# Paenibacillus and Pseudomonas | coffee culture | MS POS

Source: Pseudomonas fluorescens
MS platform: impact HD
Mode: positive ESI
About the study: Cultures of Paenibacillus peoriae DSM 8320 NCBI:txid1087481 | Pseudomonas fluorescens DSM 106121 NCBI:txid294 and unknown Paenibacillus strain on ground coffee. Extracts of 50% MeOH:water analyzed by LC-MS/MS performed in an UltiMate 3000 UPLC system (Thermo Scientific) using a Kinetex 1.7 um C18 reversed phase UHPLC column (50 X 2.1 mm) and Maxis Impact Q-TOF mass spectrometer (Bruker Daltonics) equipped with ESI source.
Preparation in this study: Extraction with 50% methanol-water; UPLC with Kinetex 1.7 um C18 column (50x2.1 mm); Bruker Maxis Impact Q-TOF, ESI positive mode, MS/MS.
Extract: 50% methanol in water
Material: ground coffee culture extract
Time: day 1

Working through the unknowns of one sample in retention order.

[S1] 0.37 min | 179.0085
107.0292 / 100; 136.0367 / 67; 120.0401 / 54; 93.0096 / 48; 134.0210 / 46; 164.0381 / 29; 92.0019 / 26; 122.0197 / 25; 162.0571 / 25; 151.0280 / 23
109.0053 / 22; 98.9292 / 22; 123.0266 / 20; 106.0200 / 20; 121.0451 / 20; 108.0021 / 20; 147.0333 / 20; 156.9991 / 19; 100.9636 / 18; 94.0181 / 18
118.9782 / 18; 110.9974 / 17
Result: Reads as inorganic or metal-containing ion. A better scan would help confirm this.

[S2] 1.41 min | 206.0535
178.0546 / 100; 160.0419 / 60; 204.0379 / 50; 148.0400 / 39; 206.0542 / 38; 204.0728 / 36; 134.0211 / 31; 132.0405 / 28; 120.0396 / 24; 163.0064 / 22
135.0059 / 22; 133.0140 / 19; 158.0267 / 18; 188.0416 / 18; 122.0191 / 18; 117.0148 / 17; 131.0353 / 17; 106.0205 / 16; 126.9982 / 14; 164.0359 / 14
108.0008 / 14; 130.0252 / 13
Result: Neutral losses: H2O to 188.0416. Formula: undetermined. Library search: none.

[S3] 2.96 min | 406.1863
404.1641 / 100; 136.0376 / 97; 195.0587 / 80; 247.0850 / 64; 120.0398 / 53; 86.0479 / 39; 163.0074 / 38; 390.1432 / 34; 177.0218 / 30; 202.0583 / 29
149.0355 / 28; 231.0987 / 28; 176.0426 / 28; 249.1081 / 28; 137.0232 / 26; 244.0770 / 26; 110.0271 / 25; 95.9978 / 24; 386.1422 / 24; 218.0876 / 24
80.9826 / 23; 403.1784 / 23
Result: Formula: undetermined. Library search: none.

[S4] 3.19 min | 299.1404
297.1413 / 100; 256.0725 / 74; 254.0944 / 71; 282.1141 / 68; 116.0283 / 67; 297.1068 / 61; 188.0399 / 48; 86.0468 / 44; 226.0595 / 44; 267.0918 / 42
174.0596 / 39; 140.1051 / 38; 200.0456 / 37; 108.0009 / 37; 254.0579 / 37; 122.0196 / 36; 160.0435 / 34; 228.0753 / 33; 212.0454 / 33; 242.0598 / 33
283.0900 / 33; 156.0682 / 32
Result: Best ion formula, uncertain: C17H19N2O3+. Much of the strong signal is not assigned to this ion.

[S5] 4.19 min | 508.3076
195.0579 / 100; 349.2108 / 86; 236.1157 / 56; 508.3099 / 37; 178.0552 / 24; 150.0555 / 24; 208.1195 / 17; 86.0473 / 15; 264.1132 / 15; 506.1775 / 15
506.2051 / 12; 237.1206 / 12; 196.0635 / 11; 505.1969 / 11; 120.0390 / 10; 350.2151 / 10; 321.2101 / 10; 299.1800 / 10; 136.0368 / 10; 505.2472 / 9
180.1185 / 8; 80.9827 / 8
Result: Formula: undetermined. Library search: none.
